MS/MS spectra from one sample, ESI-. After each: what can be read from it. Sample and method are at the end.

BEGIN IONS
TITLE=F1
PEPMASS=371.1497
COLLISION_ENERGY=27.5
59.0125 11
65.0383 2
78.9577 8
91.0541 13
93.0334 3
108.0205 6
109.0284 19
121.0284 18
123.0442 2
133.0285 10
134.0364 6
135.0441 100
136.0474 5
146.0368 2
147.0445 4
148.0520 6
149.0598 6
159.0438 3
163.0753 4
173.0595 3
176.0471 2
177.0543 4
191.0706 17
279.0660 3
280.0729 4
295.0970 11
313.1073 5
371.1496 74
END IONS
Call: Likely formula C21H24O6 ([M-H]-, ion C21H23O6-).

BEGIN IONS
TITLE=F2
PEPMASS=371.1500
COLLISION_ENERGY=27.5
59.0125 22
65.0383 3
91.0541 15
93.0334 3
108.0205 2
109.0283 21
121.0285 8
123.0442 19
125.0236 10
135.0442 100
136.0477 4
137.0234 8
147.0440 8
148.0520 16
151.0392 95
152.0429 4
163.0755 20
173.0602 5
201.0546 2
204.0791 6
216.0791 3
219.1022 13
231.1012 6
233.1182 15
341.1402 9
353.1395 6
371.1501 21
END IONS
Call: Likely formula C21H24O6 ([M-H]-, ion C21H23O6-).

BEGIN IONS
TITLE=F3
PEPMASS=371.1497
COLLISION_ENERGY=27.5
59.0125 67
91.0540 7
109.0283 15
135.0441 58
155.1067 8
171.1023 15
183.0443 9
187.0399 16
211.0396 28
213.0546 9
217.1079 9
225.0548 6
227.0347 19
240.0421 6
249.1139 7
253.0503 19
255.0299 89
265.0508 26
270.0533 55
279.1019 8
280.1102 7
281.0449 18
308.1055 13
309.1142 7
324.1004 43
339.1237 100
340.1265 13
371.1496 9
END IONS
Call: Likely formula C21H24O6 ([M-H]-, ion C21H23O6-).
Peaks:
- 171.1023 C9H15O3-
- 187.0399 C11H7O3-
- 211.0396 C13H7O3-
- 217.1079 C10H17O5-
- 227.0347 C13H7O4-
- 249.1139 C14H17O4-
- 253.0503 C15H9O4-
- 270.0533 C15H10O5-•
- 308.1055 C19H16O4-•
- 309.1142 C19H17O4- (C2H6O2 lost)
- 324.1004 C19H16O5-•
- 339.1237 C20H19O5- (CH4O lost)
- 371.1496 C21H23O6- precursor

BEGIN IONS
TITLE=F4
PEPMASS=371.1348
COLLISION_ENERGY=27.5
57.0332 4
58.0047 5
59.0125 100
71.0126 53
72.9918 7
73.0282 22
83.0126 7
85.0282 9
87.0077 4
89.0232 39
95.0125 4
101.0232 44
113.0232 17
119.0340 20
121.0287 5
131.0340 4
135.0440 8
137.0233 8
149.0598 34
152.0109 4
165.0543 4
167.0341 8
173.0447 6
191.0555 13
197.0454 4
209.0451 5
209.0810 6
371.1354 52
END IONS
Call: Ion formula probably C17H23O9-. This spectrum alone may not be enough to confirm it.

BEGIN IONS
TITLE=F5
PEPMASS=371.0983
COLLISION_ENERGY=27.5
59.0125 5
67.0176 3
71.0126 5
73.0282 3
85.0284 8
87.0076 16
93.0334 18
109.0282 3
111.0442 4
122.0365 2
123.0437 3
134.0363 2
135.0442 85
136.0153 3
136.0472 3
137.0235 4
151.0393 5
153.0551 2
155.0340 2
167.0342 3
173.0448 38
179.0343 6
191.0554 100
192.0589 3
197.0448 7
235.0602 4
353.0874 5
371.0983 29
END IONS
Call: Ion formula probably C16H19O10-. This spectrum alone may not be enough to confirm it.

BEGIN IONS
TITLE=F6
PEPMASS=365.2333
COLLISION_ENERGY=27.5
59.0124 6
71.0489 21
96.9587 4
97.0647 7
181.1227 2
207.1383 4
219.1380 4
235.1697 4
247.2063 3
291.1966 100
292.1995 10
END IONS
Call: Ranked ion formulas (unconfirmed): C21H33O5-, score 0.42.

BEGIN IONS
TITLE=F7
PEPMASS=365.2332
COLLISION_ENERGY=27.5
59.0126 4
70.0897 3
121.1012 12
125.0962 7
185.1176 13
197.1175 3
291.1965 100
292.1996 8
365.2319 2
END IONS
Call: Ranked ion formulas (unconfirmed): C21H33O5-, score 0.39.

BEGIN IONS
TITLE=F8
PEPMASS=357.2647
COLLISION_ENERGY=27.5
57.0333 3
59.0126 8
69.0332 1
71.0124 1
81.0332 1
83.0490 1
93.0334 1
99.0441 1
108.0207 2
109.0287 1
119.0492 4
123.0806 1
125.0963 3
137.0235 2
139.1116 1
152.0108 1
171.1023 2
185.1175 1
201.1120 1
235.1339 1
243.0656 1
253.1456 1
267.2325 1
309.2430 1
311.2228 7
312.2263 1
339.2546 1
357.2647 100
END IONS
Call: Likely formula C20H38O5 ([M-H]-, ion C20H37O5-).

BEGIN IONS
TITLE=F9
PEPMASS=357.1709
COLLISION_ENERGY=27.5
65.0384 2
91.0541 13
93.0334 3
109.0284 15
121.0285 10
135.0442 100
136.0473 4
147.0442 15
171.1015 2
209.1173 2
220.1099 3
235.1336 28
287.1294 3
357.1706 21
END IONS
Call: Likely formula C21H26O5 ([M-H]-, ion C21H25O5-).

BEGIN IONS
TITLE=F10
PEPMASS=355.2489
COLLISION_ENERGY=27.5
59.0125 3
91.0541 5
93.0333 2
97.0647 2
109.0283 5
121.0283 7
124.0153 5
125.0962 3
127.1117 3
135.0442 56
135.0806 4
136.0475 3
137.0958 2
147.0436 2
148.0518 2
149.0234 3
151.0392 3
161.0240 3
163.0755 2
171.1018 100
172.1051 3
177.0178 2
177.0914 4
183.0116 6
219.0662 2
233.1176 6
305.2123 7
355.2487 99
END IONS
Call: Likely formula C20H36O5 ([M-H]-, ion C20H35O5-).

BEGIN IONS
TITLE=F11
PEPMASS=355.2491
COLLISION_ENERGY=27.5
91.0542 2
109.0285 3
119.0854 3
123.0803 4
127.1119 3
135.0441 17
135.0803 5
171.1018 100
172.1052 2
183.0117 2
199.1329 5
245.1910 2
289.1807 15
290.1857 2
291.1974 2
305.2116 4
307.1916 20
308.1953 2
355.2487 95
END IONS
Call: Likely formula C20H36O5 ([M-H]-, ion C20H35O5-).

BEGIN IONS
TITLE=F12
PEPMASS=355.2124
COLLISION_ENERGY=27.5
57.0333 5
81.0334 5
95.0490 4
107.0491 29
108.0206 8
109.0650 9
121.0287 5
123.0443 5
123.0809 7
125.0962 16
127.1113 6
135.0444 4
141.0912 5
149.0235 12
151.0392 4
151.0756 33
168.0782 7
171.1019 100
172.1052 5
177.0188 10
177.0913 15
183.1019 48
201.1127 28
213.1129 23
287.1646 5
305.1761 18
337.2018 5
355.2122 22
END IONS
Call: Composition C19H31O6-; not identified further.

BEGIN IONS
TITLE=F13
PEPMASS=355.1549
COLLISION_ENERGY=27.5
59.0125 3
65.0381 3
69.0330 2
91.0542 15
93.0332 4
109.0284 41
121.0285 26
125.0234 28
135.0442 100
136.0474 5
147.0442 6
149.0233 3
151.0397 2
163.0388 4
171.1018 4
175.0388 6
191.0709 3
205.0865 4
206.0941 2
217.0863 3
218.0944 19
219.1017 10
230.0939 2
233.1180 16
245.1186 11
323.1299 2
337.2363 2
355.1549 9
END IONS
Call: Likely formula C21H24O5 ([M-H]-, ion C21H23O5-).

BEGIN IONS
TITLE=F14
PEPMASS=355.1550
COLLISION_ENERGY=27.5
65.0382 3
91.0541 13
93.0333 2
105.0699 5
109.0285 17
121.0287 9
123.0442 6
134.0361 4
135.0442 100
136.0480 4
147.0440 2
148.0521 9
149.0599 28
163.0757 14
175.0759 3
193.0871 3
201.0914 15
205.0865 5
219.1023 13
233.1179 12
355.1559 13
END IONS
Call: Likely formula C21H24O5 ([M-H]-, ion C21H23O5-).

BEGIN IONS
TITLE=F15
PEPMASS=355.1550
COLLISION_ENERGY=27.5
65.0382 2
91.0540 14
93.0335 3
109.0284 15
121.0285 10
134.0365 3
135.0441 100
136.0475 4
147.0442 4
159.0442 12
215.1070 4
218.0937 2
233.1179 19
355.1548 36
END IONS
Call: Likely formula C21H24O5 ([M-H]-, ion C21H23O5-).

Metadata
Source given for the study: Morus alba
Mass spectrometer: Q Exactive
Data set: Reference metabolome of Morus alba, several tissues, redundant spectra removed
